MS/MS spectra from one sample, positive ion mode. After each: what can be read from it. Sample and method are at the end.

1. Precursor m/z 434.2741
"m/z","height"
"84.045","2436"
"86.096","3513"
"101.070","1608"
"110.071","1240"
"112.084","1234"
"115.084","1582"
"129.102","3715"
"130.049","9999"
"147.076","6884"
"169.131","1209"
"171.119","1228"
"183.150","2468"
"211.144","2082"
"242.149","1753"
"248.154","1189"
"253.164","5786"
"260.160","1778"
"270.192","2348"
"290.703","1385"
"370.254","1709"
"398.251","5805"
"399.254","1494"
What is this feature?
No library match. Formula: undetermined. Mass differences fit 2 H2O to 398.251. By mass alone: 147.076 C5H11N2O3+, 101.070 C4H9N2O+, 86.096 C5H12N+, 84.045 C4H6NO+. Often a marker: 86.096 (leucine or isoleucine immonium), 84.045 (glutamate or glutamine fragment); isomers are possible. RT 3.3 min.

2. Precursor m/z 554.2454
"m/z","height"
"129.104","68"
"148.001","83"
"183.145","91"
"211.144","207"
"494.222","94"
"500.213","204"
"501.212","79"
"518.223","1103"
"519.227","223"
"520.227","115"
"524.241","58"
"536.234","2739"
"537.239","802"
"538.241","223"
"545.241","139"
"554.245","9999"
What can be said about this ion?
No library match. Candidate ion formulas, none certain: C21H41NNaO14+ 0.11. Mass differences fit H2O to 536.234, 2 H2O to 518.223. RT 4.0 min.

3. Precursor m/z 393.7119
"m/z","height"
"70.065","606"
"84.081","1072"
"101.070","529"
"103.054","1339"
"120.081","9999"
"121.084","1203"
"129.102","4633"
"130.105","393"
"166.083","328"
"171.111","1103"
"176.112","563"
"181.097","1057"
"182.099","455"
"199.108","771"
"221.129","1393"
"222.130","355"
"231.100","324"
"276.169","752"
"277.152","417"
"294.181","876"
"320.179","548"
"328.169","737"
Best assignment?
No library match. Formula: undetermined. By mass alone: 120.081 C8H10N+, 103.054 C8H7+, 101.070 C4H9N2O+, 84.081 C5H10N+, 70.065 C4H8N+. Often a marker: 120.081 (phenylalanine immonium); isomers are possible. RT 3.8 min.

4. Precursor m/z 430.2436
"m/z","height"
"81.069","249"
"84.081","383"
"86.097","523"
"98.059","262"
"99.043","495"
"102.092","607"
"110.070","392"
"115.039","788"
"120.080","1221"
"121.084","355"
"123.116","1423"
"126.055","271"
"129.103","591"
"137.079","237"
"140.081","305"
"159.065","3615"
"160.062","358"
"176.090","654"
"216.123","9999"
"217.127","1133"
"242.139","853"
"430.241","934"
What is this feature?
[M+H]+ of C21H35NO8, probably COC(=O)CCC(=O)OCCN1C(C)(C)CC(OC(=O)CCC(=O)OC)CC1(C)C. Class: Carboxylic acids and derivatives. Confidence 0.77. RT 3.4 min.
Chance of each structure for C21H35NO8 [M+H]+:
- COC(=O)CCC(=O)OCCN1C(C)(C)CC(OC(=O)CCC(=O)OC)CC1(C)C (0.77)
- none of these (0.23)
Peak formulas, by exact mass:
- 86.097 C5H12N+
- 99.043 C5H7O2+
- 102.092 C5H12NO+
- 115.039 C5H7O3+ (piece *C(=O)CCC(=O)OC)
- 120.080 C8H10N+
- 123.116 C9H15+
- 159.065 C7H11O4+ (piece *CCOC(=O)CCC(=O)OC)
- 176.090 C7H14NO4+
- 216.123 C10H18NO4+
- 242.139 C12H20NO4+
- 430.241 C21H36NO8+ (precursor)

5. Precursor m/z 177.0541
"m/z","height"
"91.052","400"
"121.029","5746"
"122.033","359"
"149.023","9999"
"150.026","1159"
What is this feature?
Tentatively Monoethyl phthalate, CCOC(=O)c1ccccc1C(=O)O (C10H10O4, [M+H-H2O]+). Confidence 0.60. RT 5.3 min.
Chance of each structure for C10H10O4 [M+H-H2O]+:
- Monoethyl phthalate, CCOC(=O)c1ccccc1C(=O)O (0.60)
- none of these (0.40)
Peak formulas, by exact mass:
- 121.029 C7H5O2+ (loss of C3H4O)
- 149.023 C8H5O3+ (loss of C2H4)

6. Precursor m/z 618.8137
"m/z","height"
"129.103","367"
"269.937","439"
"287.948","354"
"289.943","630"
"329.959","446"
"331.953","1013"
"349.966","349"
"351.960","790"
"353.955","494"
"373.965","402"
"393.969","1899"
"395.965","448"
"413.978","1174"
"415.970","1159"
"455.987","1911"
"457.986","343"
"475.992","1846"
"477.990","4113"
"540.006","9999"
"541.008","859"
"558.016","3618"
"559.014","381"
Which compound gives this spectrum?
Likely inorganic or metal-containing ion. Confidence 0.80. RT 3.4 min.

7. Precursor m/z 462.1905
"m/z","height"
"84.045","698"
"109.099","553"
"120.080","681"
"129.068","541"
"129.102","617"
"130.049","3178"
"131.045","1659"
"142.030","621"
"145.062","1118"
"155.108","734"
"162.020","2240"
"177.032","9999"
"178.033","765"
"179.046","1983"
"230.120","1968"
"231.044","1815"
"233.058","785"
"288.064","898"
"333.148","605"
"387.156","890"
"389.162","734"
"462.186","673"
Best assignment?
Ion C19H32N3O8S+, likely [M+H]+ of C19H31N3O8S; structure open. Confidence 0.84. RT 3.6 min.
Peak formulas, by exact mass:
- 84.045 C4H6NO+
- 120.080 C8H10N+
- 129.102 C6H13N2O+
- 130.049 C5H8NO3+
- 131.045 C4H7N2O3+
- 162.020 C5H8NO3S+
- 179.046 C8H7N2O3+
- 230.120 C11H20NO2S+
- 288.064 C10H14N3O5S+
- 333.148 C14H25N2O5S+
- 387.156 C17H27N2O6S+ (loss of C2H5NO2)
- 389.162 C18H29O7S+ (loss of CH3N3O)
- 462.186 C19H32N3O8S+ (precursor)

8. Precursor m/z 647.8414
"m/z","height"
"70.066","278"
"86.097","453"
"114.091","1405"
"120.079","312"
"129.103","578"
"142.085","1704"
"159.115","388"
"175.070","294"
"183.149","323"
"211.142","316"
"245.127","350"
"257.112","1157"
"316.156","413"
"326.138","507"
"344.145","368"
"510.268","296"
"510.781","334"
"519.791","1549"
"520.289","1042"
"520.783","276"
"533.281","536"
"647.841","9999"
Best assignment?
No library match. Formula: undetermined. By mass alone: 86.097 C5H12N+, 70.066 C4H8N+. Often a marker: 86.097 (leucine or isoleucine immonium), 70.066 (proline immonium); isomers are possible. RT 3.2 min.

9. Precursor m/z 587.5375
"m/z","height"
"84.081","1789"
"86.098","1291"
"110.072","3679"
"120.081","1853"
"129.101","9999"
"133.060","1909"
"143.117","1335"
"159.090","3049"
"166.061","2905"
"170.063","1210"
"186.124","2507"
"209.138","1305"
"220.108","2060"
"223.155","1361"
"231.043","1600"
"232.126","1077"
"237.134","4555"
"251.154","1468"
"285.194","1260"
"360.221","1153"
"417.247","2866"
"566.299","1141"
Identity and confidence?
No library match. Candidate ion formulas, none certain: C34H71N2O5+ 0.25. By mass alone: 120.081 C8H10N+, 84.081 C5H10N+. Often a marker: 120.081 (phenylalanine immonium), 84.081 (lysine or pipecolate immonium); isomers are possible. RT 3.6 min.

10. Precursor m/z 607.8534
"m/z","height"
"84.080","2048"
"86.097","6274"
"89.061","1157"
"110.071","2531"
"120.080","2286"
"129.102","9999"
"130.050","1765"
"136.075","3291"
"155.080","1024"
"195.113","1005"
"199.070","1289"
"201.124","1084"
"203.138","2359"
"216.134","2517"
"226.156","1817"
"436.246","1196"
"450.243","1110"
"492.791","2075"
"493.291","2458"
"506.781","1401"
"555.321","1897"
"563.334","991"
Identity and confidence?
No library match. Formula: undetermined. By mass alone: 86.097 C5H12N+, 84.080 C5H10N+. Often a marker: 86.097 (leucine or isoleucine immonium), 84.080 (lysine or pipecolate immonium); isomers are possible. RT 3.4 min.

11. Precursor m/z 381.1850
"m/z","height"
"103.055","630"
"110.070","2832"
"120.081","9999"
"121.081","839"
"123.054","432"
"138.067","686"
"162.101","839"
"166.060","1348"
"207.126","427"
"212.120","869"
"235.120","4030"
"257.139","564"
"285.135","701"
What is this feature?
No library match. Formula: undetermined. By mass alone: 120.081 C8H10N+, 103.055 C8H7+. Often a marker: 120.081 (phenylalanine immonium); isomers are possible. RT 3.6 min.

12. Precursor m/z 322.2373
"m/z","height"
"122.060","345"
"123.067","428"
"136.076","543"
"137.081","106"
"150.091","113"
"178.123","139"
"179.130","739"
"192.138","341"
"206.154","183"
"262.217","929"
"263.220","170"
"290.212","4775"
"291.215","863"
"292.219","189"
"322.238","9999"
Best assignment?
Tentatively methyl 12-(5-hydroxy-6-methyl-2-pyridinyl)dodecanoate, COC(=O)CCCCCCCCCCCc1ccc(O)c(C)n1 or a related isomer (C19H31NO3, [M+H]+). Confidence 0.50. RT 4.8 min.
Chance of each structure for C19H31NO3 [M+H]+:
- methyl 12-(5-hydroxy-6-methyl-2-pyridinyl)dodecanoate, COC(=O)CCCCCCCCCCCc1ccc(O)c(C)n1 (0.27)
- none of these (0.73)
Peak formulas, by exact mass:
- 122.060 C7H8NO+
- 136.076 C8H10NO+
- 192.138 C12H18NO+
- 262.217 C17H28NO+ (loss of C2H4O2)
- 290.212 C18H28NO2+ (loss of CH4O)
- 322.238 C19H32NO3+ (precursor)

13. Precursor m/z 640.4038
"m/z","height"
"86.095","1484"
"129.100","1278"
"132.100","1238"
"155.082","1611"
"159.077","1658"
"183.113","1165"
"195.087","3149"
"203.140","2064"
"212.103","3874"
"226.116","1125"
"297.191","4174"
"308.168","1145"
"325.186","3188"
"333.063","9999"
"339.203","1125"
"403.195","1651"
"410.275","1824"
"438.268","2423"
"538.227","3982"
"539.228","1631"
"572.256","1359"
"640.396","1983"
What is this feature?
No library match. Formula: undetermined. By mass alone: 86.095 C5H12N+. RT 3.9 min.

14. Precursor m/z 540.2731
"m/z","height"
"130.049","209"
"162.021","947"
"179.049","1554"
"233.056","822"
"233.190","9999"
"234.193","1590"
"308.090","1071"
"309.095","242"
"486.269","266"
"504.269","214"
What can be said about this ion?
Tentative composition C26H42N3O7S+. Class: Carboxylic acids and derivatives. Confidence 0.78. RT 4.8 min.
Peak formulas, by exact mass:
- 162.021 C5H8NO3S+
- 233.056 C11H9N2O4+
- 233.190 C16H25O+

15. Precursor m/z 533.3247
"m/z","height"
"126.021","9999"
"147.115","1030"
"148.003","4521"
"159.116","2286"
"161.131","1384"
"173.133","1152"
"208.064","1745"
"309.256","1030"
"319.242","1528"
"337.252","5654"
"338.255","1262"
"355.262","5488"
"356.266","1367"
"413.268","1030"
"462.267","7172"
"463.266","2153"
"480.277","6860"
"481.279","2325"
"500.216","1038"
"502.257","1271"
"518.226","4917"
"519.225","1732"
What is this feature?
Tentatively taurohyocholic acid, CC(CCC(=O)NCCS(=O)(=O)O)C1CCC2C3C(O)C(O)C4CC(O)CCC4(C)C3CCC12C (C26H45NO7S, [M+NH4]+). Confidence 0.66. RT 4.0 min.
Chance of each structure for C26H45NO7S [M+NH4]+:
- taurohyocholic acid, CC(CCC(=O)NCCS(=O)(=O)O)C1CCC2C3C(O)C(O)C4CC(O)CCC4(C)C3CCC12C (0.66)
- CC(CCC(=O)NCCS(=O)(=O)O)C1CCC2C3(O)CCC4CC(O)CCC4(C)C3CC(O)C12C (0.05)
- none of these (0.29)
Peak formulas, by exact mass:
- 126.021 C2H8NO3S+
- 147.115 C11H15+
- 159.116 C12H15+
- 161.131 C12H17+
- 173.133 C13H17+
- 208.064 C7H14NO4S+
- 309.256 C23H33+
- 462.267 C26H40NO4S+ (loss of H9NO3)
- 480.277 C26H42NO5S+ (loss of 2 H2O + NH3)

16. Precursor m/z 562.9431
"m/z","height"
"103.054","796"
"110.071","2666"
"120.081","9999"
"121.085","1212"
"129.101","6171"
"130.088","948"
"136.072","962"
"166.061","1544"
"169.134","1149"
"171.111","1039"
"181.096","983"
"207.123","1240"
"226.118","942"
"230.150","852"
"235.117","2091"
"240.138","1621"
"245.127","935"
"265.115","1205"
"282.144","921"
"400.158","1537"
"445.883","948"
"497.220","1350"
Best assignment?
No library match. Formula: undetermined. By mass alone: 120.081 C8H10N+, 103.054 C8H7+. Often a marker: 120.081 (phenylalanine immonium); isomers are possible. RT 3.6 min.

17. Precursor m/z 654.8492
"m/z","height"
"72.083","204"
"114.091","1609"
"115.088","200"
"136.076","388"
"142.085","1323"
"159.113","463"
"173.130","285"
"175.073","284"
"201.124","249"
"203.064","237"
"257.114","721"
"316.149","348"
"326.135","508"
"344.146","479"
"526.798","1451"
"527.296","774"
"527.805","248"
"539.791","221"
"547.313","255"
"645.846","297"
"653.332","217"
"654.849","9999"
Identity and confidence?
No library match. Formula: undetermined. RT 3.4 min.

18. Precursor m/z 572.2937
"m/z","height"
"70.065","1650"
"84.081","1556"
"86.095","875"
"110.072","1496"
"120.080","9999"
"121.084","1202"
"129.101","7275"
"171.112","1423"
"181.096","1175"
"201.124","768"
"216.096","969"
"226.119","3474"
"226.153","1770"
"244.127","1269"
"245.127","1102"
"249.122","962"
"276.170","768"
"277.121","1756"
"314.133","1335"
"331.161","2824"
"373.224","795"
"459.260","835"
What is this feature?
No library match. Formula: undetermined. By mass alone: 86.095 C5H12N+, 84.081 C5H10N+, 70.065 C4H8N+. Often a marker: 84.081 (lysine or pipecolate immonium), 70.065 (proline immonium); isomers are possible. RT 3.7 min.

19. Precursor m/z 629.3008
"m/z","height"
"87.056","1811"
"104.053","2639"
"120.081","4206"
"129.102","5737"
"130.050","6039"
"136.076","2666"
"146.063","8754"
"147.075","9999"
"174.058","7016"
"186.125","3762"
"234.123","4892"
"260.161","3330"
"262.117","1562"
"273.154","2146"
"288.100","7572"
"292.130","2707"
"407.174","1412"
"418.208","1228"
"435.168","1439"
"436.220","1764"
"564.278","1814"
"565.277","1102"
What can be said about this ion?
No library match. Formula: undetermined. By mass alone: 147.075 C5H11N2O3+, 130.050 C5H8NO3+, 120.081 C8H10N+, 87.056 C3H7N2O+. Often a marker: 120.081 (phenylalanine immonium); isomers are possible. RT 3.6 min.

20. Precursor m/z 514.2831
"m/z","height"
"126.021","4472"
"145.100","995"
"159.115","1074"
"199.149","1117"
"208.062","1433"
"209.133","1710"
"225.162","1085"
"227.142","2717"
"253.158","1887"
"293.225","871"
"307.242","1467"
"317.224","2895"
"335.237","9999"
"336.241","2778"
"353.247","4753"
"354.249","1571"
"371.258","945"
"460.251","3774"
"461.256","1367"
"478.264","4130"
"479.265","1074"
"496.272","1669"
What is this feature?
[M+H]+ of C26H43NO7S, probably 7-oxo-taurodeoxycholate, CC(CCC(=O)NCCS(=O)(=O)O)C1CCC2C3C(=O)CC4CC(O)CCC4(C)C3CC(O)C12C. Confidence 0.70. RT 4.1 min.
Chance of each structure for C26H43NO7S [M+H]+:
- 7-oxo-taurodeoxycholate, CC(CCC(=O)NCCS(=O)(=O)O)C1CCC2C3C(=O)CC4CC(O)CCC4(C)C3CC(O)C12C (0.70)
- none of these (0.30)
Peak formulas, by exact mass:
- 126.021 C2H8NO3S+
- 145.100 C11H13+
- 199.149 C15H19+
- 208.062 C7H14NO4S+ (piece *C(C)CCC(=O)NCCS(=O)(=O)O)
- 209.133 C16H17+
- 225.162 C17H21+
- 227.142 C16H19O+
- 253.158 C18H21O+
- 317.224 C24H29+
- 460.251 C26H38NO4S+ (loss of 3 H2O)
- 478.264 C26H40NO5S+ (loss of 2 H2O)
- 496.272 C26H42NO6S+ (loss of H2O)

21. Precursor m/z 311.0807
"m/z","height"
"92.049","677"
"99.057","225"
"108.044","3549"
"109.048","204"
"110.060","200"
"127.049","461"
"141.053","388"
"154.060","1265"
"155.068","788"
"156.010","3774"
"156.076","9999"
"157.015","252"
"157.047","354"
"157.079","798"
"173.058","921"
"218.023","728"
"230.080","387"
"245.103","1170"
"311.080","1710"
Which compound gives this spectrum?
[M+H]+ of C12H14N4O4S, probably Sulfadimethoxine, COc1cc(NS(=O)(=O)c2ccc(N)cc2)nc(OC)n1. Class: Benzene and substituted derivatives. Confidence 0.79. RT 3.9 min.
Chance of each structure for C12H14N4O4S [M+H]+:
- Sulfadimethoxine, COc1cc(NS(=O)(=O)c2ccc(N)cc2)nc(OC)n1 (0.79)
- sulphamoprine, COc1cc(OC)nc(NS(=O)(=O)c2ccc(N)cc2)n1 (0.09)
- Sulfadoxine, COc1ncnc(NS(=O)(=O)c2ccc(N)cc2)c1OC (0.05)
- none of these (0.07)
Peak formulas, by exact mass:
- 92.049 C6H6N+ (piece *c1ccc(N)cc1)
- 108.044 C6H6NO+
- 127.049 C5H7N2O2+
- 154.060 C6H8N3O2+ (piece *Nc1cc(OC)nc(OC)n1)
- 156.010 C6H6NO2S+ (piece *S(=O)(=O)c1ccc(N)cc1)
- 156.076 C6H10N3O2+ (piece *Nc1cc(OC)nc(OC)n1)
- 218.023 C6H8N3O4S+ (piece *S(=O)(=O)Nc1cc(OC)nc(OC)n1)
- 245.103 C12H13N4O2+ (loss of H2O2S)
- 311.080 C12H15N4O4S+ (precursor)

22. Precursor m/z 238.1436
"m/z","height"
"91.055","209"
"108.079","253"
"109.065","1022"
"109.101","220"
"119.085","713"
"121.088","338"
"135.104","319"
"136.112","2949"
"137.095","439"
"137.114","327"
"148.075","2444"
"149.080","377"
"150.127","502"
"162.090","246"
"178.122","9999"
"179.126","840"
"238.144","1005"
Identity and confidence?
Ion C13H20NO3+, likely [M+H]+ of C13H19NO3; structure open. Confidence 0.85. RT 5.0 min.
Peak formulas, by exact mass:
- 109.065 C7H9O+
- 119.085 C9H11+
- 136.112 C9H14N+
- 137.095 C9H13O+
- 148.075 C9H10NO+ (loss of C4H10O2)
- 150.127 C10H16N+ (loss of C3H4O3)
- 178.122 C11H16NO+ (loss of C2H4O2)
- 238.144 C13H20NO3+ (precursor)

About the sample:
Source: Mus musculus
Mass spectrometer: impact
Study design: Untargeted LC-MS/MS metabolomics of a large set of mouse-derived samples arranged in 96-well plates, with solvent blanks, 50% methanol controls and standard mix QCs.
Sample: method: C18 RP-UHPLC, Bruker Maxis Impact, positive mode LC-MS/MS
Tags: GNPS, Metabolomics, mus musculus
MassIVE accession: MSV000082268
